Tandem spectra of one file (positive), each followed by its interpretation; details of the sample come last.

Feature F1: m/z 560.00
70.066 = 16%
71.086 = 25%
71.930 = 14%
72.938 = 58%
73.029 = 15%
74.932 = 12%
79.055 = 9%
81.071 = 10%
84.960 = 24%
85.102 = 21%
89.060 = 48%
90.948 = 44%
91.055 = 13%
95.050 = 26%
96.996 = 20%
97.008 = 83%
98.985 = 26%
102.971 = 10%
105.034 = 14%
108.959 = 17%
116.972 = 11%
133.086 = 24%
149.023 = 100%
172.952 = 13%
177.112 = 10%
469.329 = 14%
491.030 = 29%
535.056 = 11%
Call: Formula: undetermined. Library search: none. Observed at 33.9 min.

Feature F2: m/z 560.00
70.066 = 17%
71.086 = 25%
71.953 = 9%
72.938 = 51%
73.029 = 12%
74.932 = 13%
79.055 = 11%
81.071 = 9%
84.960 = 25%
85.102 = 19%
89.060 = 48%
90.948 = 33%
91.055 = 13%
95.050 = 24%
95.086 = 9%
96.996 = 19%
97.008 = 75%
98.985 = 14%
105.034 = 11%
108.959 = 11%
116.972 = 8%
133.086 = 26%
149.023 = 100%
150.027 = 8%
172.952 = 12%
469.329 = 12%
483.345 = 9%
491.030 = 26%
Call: Formula: undetermined. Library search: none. Observed at 34.0 min.

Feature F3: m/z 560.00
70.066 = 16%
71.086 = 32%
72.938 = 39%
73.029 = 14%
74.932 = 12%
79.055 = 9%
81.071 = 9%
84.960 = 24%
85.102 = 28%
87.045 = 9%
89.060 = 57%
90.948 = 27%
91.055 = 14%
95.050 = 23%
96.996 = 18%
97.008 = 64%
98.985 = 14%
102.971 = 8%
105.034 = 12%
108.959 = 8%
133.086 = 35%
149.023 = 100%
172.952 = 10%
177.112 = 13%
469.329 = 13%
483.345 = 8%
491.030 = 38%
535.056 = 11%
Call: Formula: undetermined. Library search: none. Observed at 34.0 min.

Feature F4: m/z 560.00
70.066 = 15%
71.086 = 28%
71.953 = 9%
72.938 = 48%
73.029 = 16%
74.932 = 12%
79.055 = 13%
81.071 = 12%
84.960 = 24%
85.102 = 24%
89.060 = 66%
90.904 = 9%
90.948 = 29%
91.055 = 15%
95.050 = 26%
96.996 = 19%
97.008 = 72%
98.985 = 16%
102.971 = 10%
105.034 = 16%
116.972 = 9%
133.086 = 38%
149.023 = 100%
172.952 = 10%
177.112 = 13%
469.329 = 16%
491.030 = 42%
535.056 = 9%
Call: Formula: undetermined. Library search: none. Observed at 34.0 min.

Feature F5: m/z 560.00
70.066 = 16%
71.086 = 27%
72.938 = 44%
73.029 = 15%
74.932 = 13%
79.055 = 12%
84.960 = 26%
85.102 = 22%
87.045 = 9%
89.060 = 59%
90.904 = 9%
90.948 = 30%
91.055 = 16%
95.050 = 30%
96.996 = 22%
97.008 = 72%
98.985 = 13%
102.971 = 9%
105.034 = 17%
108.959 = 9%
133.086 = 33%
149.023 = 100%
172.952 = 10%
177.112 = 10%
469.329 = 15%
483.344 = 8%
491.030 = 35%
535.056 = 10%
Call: Formula: undetermined. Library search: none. Observed at 34.0 min.

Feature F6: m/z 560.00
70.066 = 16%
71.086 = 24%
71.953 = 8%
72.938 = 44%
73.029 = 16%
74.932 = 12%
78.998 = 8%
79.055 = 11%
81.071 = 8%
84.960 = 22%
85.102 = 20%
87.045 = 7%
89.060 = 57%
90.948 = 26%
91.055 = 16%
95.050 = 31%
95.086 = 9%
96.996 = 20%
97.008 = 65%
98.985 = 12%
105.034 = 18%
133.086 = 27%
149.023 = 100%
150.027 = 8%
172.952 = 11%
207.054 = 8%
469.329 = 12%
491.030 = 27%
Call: Formula: undetermined. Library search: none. Observed at 34.0 min.

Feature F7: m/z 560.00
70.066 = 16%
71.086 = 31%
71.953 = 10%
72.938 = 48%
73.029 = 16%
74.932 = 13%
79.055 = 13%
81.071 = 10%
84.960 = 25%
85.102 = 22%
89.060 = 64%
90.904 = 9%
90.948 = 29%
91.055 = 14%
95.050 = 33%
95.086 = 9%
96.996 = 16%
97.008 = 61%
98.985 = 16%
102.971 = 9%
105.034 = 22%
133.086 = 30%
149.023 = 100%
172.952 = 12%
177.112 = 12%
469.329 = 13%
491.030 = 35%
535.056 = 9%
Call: Formula: undetermined. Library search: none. Observed at 34.1 min.

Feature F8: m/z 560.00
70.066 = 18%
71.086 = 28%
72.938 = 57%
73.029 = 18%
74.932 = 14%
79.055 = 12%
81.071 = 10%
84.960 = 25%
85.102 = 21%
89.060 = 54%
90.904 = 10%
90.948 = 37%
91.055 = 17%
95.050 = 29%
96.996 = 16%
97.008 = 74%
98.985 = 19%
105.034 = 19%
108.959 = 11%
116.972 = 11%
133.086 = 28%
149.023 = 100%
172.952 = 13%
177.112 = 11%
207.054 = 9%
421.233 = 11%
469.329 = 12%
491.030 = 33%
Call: Formula: undetermined. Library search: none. Observed at 34.1 min.

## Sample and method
Instrument: Q Exactive
Run type: blank
Project: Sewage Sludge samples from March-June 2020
